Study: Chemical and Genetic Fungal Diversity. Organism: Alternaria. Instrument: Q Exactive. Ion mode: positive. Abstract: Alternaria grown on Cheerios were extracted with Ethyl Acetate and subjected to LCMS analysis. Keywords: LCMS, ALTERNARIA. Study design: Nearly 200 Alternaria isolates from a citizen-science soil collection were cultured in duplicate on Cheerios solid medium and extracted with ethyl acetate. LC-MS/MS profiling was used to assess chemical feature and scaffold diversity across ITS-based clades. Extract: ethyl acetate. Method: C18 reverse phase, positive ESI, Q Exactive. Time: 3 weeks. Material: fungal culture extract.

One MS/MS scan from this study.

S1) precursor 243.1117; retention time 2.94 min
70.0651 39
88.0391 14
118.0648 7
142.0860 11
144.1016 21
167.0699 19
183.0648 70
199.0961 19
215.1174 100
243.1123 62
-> Likely formula C14H14N2O2 ([M+H]+, ion C14H15N2O2+).
Annotated peaks: 70.0651: C4H8N+; 88.0391: C3H6NO2+; 118.0648: C8H8N+; 215.1174: C13H15N2O+; 243.1123: precursor
Structure candidates, most likely first: 0.31 O=C1NC(=Cc2ccccc2)C(=O)N2CCCC12 as [M+H]+; 0.07 O=C1NC(C(O)c2ccccc2)C(=O)N2CCCC12 as [M+H-H2O]+; 0.05 cyclo(tyrosyl-prolyl), O=C1NC(Cc2ccc(O)cc2)C(=O)N2CCCC12 as [M+H-H2O]+; 0.57 other
